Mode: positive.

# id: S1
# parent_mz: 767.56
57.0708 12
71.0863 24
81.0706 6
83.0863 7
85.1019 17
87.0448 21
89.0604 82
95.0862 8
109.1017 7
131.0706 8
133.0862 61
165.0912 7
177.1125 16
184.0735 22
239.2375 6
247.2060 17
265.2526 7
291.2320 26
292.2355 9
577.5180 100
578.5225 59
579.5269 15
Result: Small ions: 133.0862 C6H13O3+, 131.0706 C6H11O3+, 109.1017 C8H13+, 95.0862 C7H11+, 89.0604 C4H9O2+, 87.0448 C4H7O2+, 85.1019 C6H13+, 83.0863 C6H11+, 81.0706 C6H9+, 71.0863 C5H11+, 57.0708 C4H9+. Observed at 17.8 min.

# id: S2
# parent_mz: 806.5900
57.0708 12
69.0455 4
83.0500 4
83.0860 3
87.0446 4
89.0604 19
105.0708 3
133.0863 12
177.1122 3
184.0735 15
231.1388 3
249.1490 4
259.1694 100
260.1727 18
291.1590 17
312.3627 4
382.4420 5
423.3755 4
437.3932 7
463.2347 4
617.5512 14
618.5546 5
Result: Small ions: 133.0863 C6H13O3+, 89.0604 C4H9O2+, 57.0708 C4H9+. Observed at 17.7 min.

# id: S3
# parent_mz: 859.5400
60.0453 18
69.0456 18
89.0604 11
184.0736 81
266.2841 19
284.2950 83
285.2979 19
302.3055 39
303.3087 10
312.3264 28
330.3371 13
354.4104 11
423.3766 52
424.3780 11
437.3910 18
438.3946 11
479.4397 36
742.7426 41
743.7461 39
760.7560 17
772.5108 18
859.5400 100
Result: Small ions: 89.0604 C4H9O2+, 69.0456 C3H5N2+, 60.0453 C2H6NO+. Observed at 17.9 min.

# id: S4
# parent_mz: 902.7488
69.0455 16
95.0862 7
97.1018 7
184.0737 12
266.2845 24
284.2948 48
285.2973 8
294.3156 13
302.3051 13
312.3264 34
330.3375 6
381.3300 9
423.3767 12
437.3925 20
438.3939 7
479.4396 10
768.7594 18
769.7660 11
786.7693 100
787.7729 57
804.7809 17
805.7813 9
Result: Small ions: 97.1018 C7H13+, 95.0862 C7H11+, 69.0455 C3H5N2+. Observed at 17.8 min.

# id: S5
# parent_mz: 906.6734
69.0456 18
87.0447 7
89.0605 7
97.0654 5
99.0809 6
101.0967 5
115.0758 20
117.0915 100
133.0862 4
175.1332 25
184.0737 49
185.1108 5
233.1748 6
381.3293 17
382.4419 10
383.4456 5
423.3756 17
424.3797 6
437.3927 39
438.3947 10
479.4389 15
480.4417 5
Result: Small ions: 117.0915 C6H13O2+, 115.0758 C6H11O2+, 99.0809 C6H11O+, 97.0654 C6H9O+, 89.0605 C4H9O2+, 87.0447 C4H7O2+, 69.0456 C3H5N2+. Observed at 17.8 min.

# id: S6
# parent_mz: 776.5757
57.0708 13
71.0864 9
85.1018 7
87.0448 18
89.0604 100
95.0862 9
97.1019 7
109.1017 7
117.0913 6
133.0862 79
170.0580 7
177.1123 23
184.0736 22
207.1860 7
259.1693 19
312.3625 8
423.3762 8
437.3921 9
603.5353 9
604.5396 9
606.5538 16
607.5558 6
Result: Small ions: 133.0862 C6H13O3+, 117.0913 C6H13O2+, 109.1017 C8H13+, 97.1019 C7H13+, 95.0862 C7H11+, 89.0604 C4H9O2+, 87.0448 C4H7O2+, 85.1018 C6H13+, 71.0864 C5H11+, 57.0708 C4H9+. Observed at 17.9 min.

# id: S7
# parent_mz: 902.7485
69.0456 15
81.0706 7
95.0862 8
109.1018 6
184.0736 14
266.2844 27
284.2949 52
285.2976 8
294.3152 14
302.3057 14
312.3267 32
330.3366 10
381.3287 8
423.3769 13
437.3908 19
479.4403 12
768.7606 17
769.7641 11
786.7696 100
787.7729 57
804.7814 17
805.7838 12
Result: Small ions: 109.1018 C8H13+, 95.0862 C7H11+, 81.0706 C6H9+, 69.0456 C3H5N2+. Observed at 17.7 min.

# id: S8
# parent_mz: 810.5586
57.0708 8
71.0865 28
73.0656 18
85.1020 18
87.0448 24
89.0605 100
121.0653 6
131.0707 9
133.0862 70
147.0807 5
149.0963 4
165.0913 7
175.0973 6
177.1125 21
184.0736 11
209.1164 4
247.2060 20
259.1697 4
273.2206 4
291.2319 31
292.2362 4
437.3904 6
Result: Small ions: 133.0862 C6H13O3+, 131.0707 C6H11O3+, 121.0653 C8H9O+, 89.0605 C4H9O2+, 87.0448 C4H7O2+, 85.1020 C6H13+, 73.0656 C4H9O+, 71.0865 C5H11+, 57.0708 C4H9+. Observed at 17.8 min.

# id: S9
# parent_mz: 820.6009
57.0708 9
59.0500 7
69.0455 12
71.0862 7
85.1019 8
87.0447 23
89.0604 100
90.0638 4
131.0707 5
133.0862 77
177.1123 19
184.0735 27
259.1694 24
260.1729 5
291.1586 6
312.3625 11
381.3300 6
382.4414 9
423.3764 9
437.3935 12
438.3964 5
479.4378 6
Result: Small ions: 133.0862 C6H13O3+, 89.0604 C4H9O2+, 87.0447 C4H7O2+, 85.1019 C6H13+, 71.0862 C5H11+, 69.0455 C3H5N2+, 59.0500 C3H7O+, 57.0708 C4H9+. Observed at 17.8 min.

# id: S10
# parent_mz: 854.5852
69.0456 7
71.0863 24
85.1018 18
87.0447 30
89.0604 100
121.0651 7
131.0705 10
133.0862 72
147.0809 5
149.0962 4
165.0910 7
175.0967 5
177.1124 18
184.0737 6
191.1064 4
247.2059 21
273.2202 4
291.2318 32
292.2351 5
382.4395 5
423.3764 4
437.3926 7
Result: Small ions: 133.0862 C6H13O3+, 131.0705 C6H11O3+, 121.0651 C8H9O+, 89.0604 C4H9O2+, 87.0447 C4H7O2+, 85.1018 C6H13+, 71.0863 C5H11+, 69.0456 C3H5N2+. Observed at 17.7 min.

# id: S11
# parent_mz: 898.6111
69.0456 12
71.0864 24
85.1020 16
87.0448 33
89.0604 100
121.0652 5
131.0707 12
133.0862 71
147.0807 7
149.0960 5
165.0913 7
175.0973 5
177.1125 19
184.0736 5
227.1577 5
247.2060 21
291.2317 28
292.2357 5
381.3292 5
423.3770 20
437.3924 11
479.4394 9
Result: Small ions: 133.0862 C6H13O3+, 131.0707 C6H11O3+, 121.0652 C8H9O+, 89.0604 C4H9O2+, 87.0448 C4H7O2+, 85.1020 C6H13+, 71.0864 C5H11+, 69.0456 C3H5N2+. Observed at 17.8 min.

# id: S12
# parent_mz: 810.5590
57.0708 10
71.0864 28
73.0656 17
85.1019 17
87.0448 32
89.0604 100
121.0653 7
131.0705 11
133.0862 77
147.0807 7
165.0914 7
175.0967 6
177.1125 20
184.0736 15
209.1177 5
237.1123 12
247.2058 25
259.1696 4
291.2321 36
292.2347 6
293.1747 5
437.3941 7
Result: Small ions: 133.0862 C6H13O3+, 131.0705 C6H11O3+, 121.0653 C8H9O+, 89.0604 C4H9O2+, 87.0448 C4H7O2+, 85.1019 C6H13+, 73.0656 C4H9O+, 71.0864 C5H11+, 57.0708 C4H9+. Observed at 17.7 min.

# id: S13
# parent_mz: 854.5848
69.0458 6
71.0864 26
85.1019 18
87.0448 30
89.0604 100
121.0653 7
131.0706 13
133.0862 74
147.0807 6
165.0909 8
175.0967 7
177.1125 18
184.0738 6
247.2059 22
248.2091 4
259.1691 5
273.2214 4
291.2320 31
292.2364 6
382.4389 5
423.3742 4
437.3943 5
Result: Small ions: 133.0862 C6H13O3+, 131.0706 C6H11O3+, 121.0653 C8H9O+, 89.0604 C4H9O2+, 87.0448 C4H7O2+, 85.1019 C6H13+, 71.0864 C5H11+. Observed at 17.8 min.

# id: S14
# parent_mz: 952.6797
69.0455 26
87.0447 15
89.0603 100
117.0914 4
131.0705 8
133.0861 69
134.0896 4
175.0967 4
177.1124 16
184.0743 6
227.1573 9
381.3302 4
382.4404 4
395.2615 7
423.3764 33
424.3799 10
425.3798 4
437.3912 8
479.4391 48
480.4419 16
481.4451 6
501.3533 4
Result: Small ions: 133.0861 C6H13O3+, 131.0705 C6H11O3+, 89.0603 C4H9O2+, 87.0447 C4H7O2+, 69.0455 C3H5N2+. Observed at 17.8 min.

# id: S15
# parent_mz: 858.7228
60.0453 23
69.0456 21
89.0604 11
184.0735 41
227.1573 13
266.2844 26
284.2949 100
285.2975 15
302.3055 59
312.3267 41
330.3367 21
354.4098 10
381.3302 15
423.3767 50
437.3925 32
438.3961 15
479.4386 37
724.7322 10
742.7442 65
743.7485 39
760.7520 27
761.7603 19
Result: Small ions: 89.0604 C4H9O2+, 69.0456 C3H5N2+, 60.0453 C2H6NO+. Observed at 17.8 min.

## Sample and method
Sample origin: Nostoc punctiforme
MS platform: Q Exactive
Preparation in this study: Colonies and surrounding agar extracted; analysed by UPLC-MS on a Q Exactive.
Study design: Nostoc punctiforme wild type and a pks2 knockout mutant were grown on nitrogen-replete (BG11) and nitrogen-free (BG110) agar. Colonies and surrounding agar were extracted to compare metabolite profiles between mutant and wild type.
This injection: genotype: pks2 knockout; strain: ATCC 29133 (PCC 73102)
Study: Nostoc punctiforme ATCC 29133
